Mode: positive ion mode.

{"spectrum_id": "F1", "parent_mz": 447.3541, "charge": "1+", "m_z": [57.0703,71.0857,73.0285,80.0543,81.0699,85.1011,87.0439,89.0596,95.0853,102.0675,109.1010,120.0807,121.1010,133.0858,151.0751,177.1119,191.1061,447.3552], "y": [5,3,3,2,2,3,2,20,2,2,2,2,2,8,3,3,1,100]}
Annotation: Small ions: 133.0858 C6H13O3+, 121.1010 C9H13+, 120.0807 C8H10N+, 109.1010 C8H13+, 95.0853 C7H11+, 89.0596 C4H9O2+, 87.0439 C4H7O2+, 85.1011 C6H13+, 81.0699 C6H9+, 73.0285 C3H5O2+, 71.0857 C5H11+, 57.0703 C4H9+. RT 387 s.

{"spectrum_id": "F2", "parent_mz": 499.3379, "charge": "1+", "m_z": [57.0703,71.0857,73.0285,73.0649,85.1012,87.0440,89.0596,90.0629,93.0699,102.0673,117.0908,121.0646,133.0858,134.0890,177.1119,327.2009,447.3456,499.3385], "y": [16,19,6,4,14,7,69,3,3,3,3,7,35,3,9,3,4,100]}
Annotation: Best ion formula, uncertain: C29H48NaO5+. Another ion of the same compound would help confirm this. RT 392 s.
Peak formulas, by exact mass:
m/z 57.0703 C4H9+
m/z 71.0857 C5H11+
m/z 73.0285 C3H5O2+
m/z 73.0649 C4H9O+
m/z 85.1012 C6H13+
m/z 87.0440 C4H7O2+
m/z 93.0699 C7H9+
m/z 117.0908 C6H13O2+
m/z 121.0646 C8H9O+
m/z 499.3385 precursor

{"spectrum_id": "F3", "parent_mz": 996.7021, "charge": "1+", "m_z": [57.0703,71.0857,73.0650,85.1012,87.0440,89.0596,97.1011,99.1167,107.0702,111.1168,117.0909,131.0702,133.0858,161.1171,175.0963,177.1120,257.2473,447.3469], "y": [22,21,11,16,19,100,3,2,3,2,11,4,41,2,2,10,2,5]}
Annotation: C48H102NO19+; most likely C48H98O19 as [M+NH4]+. No structure assigned. RT 405 s.
Peak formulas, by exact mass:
m/z 57.0703 C4H9+
m/z 71.0857 C5H11+
m/z 73.0650 C4H9O+
m/z 85.1012 C6H13+
m/z 87.0440 C4H7O2+
m/z 89.0596 C4H9O2+
m/z 117.0909 C6H13O2+
m/z 131.0702 C6H11O3+
m/z 133.0858 C6H13O3+
m/z 177.1120 C8H17O4+
m/z 447.3469 C28H47O4+
Ranked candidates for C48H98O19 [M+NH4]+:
0.30 CCCCCCCCCCCCOCCOCCOCCOCCOCCOCCOCCOCCOCCOCCOCCOCCOCCOCCOCCOCCOCCOCCO
0.70 something else

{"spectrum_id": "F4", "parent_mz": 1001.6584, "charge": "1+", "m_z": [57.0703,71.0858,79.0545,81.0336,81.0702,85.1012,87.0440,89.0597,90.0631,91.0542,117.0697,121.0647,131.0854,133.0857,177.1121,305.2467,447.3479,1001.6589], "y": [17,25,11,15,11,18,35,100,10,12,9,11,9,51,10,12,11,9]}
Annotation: C48H98NaO19+; most likely C48H98O19 as [M+Na]+. No structure assigned. Another ion of the same compound would help confirm this. RT 406 s.
Peak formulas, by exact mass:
m/z 57.0703 C4H9+
m/z 71.0858 C5H11+
m/z 79.0545 C6H7+
m/z 81.0336 C5H5O+
m/z 81.0702 C6H9+
m/z 85.1012 C6H13+
m/z 87.0440 C4H7O2+
m/z 89.0597 C4H9O2+
m/z 91.0542 C7H7+
m/z 117.0697 C9H9+
m/z 121.0647 C8H9O+
m/z 131.0854 C10H11+
m/z 133.0857 C6H13O3+
m/z 177.1121 C8H17O4+
m/z 305.2467 C20H33O2+
m/z 447.3479 C28H47O4+
m/z 1001.6589 precursor

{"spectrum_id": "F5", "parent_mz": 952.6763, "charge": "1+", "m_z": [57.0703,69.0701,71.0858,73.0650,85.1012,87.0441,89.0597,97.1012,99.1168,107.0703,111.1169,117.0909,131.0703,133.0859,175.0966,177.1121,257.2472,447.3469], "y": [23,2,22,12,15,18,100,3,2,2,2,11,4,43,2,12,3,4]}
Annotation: [M+NH4]+ of C46H94O18; a weak lead is CCCCCCCCCCCCOCCOCCOCCOCCOCCOCCOCCOCCOCCOCCOCCOCCOCCOCCOCCOCCOCCO or something close to it. RT 406 s.
Peak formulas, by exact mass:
m/z 57.0703 C4H9+
m/z 71.0858 C5H11+
m/z 73.0650 C4H9O+
m/z 85.1012 C6H13+
m/z 87.0441 C4H7O2+
m/z 89.0597 C4H9O2+
m/z 117.0909 C6H13O2+
m/z 131.0703 C6H11O3+
m/z 133.0859 C6H13O3+
m/z 177.1121 C8H17O4+
m/z 447.3469 C28H47O4+
Ranked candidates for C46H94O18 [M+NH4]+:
0.54 CCCCCCCCCCCCOCCOCCOCCOCCOCCOCCOCCOCCOCCOCCOCCOCCOCCOCCOCCOCCOCCO
0.46 something else

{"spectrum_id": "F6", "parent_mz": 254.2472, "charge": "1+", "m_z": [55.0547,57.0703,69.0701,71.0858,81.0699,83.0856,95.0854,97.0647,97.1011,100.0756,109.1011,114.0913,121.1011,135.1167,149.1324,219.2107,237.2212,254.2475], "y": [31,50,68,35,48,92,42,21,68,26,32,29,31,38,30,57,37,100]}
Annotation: C16H32NO+; most likely C16H31NO as [M+H]+. No structure assigned. RT 417 s.
Peak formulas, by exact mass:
m/z 55.0547 C4H7+ loss of C12H25NO
m/z 57.0703 C4H9+ loss of C12H23NO
m/z 69.0701 C5H9+ loss of C11H23NO
m/z 71.0858 C5H11+ loss of C11H21NO
m/z 81.0699 C6H9+ loss of C10H23NO
m/z 83.0856 C6H11+ loss of C10H21NO
m/z 95.0854 C7H11+ loss of C9H21NO
m/z 97.0647 C6H9O+ loss of C10H23N
m/z 97.1011 C7H13+ loss of C9H19NO
m/z 100.0756 C5H10NO+ loss of C11H22
m/z 109.1011 C8H13+ loss of C8H19NO
m/z 114.0913 C6H12NO+ loss of C10H20
m/z 121.1011 C9H13+ loss of C7H19NO
m/z 135.1167 C10H15+ loss of C6H17NO
m/z 219.2107 C16H27+ loss of H2O + NH3
m/z 237.2212 C16H29O+ loss of NH3
m/z 254.2475 precursor

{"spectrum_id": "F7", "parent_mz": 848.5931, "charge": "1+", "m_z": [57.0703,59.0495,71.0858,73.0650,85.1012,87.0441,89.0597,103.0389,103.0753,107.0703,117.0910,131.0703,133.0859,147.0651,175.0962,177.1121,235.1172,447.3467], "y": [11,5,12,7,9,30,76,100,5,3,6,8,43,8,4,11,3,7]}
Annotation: C41H86NO16+; most likely C41H82O16 as [M+NH4]+. No structure assigned. Likely class: Carboxylic acids and derivatives. RT 423 s.
Peak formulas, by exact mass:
m/z 57.0703 C4H9+
m/z 59.0495 C3H7O+
m/z 71.0858 C5H11+
m/z 73.0650 C4H9O+
m/z 85.1012 C6H13+
m/z 87.0441 C4H7O2+
m/z 89.0597 C4H9O2+
m/z 103.0389 C4H7O3+
m/z 103.0753 C5H11O2+
m/z 117.0910 C6H13O2+
m/z 131.0703 C6H11O3+
m/z 133.0859 C6H13O3+
m/z 147.0651 C6H11O4+
m/z 177.1121 C8H17O4+
m/z 447.3467 C28H47O4+
Ranked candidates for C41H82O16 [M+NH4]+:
0.09 CCCCCCCCCCCCCOCCOCCOCCOCCOCCOCCOCCOCCOCCOCCOCCOCCOCCOCC(=O)O (in silico)
0.03 CCCCCCCCCCCCCOC(=O)COCCOCCOCCOCCOCCOCCOCCOCCOCCOCCOCCOCCOCCO (in silico)
0.88 something else

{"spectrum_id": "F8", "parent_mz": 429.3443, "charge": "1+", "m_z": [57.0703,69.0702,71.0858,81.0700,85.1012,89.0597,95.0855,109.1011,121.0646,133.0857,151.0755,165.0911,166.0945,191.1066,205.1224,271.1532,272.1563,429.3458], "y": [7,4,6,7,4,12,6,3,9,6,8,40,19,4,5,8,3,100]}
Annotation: C25H46N2NaO2+; most likely C25H46N2O2 as [M+Na]+. No structure assigned. Another ion of the same compound would help confirm this. RT 424 s.
Peak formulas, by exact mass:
m/z 57.0703 C4H9+
m/z 69.0702 C5H9+
m/z 71.0858 C5H11+
m/z 81.0700 C6H9+
m/z 85.1012 C6H13+
m/z 95.0855 C7H11+
m/z 109.1011 C8H13+
m/z 121.0646 C8H9O+
m/z 151.0755 C9H11O2+
m/z 165.0911 C10H13O2+
m/z 191.1066 C12H15O2+
m/z 205.1224 C13H17O2+
m/z 429.3458 precursor

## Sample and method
Sample origin: Homo sapiens
Mass spectrometer: Q Exactive
Study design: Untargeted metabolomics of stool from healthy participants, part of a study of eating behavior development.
Material: stool
Clinical group: healthy
Method: C18 RP-UHPLC, Q Exactive, positive mode
Extract: ethanol-water (9:1)
Dataset: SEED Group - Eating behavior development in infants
Keywords: Metabolomics
MassIVE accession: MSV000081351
